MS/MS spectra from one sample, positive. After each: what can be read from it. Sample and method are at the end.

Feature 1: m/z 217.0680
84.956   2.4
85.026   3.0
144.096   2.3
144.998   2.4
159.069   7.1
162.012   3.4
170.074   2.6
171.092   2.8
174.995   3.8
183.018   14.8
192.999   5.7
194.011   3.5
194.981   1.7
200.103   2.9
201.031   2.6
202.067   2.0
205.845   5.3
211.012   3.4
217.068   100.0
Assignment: Tentative composition C7H14NaO6+. The call may need more than this one scan. RT 0.4 min.

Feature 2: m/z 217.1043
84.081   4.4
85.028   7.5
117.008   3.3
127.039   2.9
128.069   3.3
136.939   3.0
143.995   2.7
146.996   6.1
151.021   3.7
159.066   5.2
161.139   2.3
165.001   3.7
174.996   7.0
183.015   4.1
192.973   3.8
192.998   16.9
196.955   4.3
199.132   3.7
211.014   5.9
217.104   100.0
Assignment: Formula: undetermined. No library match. RT 0.4 min.

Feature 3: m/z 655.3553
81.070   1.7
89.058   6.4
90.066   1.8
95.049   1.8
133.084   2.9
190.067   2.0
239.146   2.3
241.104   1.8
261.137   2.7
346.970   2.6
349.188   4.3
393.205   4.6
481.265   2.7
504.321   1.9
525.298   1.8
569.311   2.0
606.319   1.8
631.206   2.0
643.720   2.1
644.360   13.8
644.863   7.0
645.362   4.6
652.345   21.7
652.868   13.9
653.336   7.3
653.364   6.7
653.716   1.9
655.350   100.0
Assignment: Formula: undetermined. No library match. RT 2.4 min.

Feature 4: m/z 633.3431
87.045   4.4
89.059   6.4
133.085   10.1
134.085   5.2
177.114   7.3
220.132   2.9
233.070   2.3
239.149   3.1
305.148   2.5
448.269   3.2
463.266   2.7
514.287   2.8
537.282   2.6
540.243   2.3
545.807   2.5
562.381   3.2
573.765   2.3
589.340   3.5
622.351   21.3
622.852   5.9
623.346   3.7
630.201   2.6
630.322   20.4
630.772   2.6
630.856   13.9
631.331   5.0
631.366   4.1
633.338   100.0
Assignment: Formula: undetermined. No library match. RT 2.4 min.

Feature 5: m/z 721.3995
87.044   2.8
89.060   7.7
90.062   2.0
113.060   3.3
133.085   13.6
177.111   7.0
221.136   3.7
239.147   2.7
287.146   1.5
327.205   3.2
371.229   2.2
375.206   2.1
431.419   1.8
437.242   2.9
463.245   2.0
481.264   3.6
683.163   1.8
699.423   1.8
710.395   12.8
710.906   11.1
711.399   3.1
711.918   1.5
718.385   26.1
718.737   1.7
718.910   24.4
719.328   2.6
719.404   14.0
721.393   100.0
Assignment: Formula: undetermined. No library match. RT 2.4 min.

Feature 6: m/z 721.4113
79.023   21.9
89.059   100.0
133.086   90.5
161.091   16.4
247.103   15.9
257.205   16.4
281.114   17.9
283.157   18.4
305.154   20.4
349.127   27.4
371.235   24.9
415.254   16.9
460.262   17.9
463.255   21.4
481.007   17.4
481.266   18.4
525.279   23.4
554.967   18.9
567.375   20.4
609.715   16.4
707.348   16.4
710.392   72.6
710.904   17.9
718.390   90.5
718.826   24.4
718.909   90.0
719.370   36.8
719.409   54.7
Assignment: Formula: undetermined. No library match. RT 2.4 min.

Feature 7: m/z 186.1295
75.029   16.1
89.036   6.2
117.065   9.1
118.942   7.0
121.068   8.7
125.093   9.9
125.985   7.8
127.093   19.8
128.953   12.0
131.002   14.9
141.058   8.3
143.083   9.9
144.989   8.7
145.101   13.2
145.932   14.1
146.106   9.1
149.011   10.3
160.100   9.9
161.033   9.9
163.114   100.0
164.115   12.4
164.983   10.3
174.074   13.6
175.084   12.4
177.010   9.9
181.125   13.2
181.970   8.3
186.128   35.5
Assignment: Formula: undetermined. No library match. RT 2.6 min.

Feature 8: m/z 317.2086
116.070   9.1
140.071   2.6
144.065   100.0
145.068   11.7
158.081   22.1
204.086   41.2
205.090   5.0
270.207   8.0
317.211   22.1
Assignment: Tentative formulas, best first: C15H29N2O5+, score 0.11. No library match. RT 2.6 min.

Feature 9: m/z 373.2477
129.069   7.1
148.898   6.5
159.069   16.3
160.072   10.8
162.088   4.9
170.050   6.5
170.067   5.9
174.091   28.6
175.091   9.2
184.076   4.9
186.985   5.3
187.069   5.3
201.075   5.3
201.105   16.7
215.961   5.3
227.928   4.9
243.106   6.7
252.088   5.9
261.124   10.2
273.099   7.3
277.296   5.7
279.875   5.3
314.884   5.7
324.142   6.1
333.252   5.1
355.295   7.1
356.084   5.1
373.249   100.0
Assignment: C22H33N2O3+; most likely C22H32N2O3 as [M+H]+. No structure assigned. RT 3.0 min.

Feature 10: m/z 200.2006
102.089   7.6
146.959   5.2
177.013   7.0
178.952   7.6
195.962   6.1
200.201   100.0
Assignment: The ion is C12H26NO+. RT 4.1 min.

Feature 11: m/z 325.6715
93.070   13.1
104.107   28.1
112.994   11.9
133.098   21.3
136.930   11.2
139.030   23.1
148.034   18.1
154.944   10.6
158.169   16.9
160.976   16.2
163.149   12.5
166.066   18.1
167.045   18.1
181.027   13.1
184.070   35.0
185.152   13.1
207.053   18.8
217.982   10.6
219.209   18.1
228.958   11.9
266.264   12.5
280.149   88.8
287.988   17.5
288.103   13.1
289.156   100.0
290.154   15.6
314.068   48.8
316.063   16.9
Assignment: Formula: undetermined. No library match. RT 4.2 min.

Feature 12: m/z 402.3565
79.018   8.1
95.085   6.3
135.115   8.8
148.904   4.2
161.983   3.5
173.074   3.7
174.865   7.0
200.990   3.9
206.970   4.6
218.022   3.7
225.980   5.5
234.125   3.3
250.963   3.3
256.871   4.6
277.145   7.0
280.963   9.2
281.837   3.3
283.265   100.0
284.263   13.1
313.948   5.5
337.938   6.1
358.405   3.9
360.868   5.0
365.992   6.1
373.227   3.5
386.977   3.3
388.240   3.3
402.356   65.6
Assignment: Tentative formulas, best first: C23H48NO4+, score 0.17. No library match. RT 4.8 min.

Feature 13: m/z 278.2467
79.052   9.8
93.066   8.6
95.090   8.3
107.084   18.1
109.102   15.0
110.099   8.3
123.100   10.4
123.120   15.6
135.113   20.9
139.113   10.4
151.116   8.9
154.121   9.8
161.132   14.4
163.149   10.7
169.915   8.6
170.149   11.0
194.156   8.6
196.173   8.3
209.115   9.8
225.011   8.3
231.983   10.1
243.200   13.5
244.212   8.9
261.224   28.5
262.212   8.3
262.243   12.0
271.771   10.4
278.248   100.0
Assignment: Tentative composition C18H32NO+. RT 5.3 min.

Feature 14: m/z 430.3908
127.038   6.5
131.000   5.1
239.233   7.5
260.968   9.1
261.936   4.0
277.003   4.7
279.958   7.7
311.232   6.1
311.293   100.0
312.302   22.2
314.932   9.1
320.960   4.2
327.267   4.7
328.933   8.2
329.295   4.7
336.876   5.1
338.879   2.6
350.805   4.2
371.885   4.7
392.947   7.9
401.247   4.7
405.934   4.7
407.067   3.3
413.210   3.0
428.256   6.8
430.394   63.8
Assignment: Tentative formulas, best first: C25H52NO4+, score 0.10. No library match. RT 5.8 min.

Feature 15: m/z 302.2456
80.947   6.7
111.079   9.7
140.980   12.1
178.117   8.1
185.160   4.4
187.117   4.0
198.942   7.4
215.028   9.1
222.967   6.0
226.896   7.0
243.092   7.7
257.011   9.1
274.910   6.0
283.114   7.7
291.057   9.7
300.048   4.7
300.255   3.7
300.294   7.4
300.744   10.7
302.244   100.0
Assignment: The ion is C18H33NNaO+. This ion alone may not settle the call. RT 6.0 min.

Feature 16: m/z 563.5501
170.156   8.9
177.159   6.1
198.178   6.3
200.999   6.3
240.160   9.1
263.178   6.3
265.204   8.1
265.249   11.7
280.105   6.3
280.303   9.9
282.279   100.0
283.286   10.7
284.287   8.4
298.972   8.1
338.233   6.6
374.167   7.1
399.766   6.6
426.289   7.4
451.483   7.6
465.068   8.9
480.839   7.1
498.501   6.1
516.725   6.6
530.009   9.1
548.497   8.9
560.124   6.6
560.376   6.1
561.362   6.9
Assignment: Tentative composition C36H71N2O2+. Confidence 0.59. RT 6.9 min.
Annotated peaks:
- 498.501 C35H64N+ (loss of CH7NO2)
- 451.483 C31H63O+
- 282.279 C18H36NO+
- 177.159 C8H21N2O2+

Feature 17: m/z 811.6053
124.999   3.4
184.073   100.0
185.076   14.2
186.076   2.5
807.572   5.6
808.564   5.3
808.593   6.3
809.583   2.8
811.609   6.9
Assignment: Probably PC 38:4, C46H84NO8P, as [M+H]+. What was isolated is the M+1 isotope of that ion. Confidence 0.89. RT 7.2 min.

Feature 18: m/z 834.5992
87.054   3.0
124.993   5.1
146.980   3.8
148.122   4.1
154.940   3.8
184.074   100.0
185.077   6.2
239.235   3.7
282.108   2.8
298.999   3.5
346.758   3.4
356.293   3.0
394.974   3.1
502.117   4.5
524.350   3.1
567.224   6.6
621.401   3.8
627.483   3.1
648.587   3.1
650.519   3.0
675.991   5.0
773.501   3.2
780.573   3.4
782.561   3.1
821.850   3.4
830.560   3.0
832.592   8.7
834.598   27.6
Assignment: Probably PC 40:6, C48H84NO8P, as [M+H]+. Confidence 0.75. RT 7.8 min.
Annotated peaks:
- 834.598 C48H85NO8P+ precursor
- 184.074 C5H15NO4P+

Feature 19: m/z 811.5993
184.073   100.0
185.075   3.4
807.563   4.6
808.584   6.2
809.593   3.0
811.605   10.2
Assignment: Tentatively the lipid PC 38:4 (C46H84NO8P, [M+H]+). What was isolated is the M+1 isotope of that ion. Confidence 0.51. RT 8.1 min.

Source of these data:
Organism or sample type: Mus musculus
Mass spectrometer: maXis
Preparation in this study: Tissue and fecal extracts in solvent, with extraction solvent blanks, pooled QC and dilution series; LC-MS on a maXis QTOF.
Project: CalTech murine model autism study
Tags: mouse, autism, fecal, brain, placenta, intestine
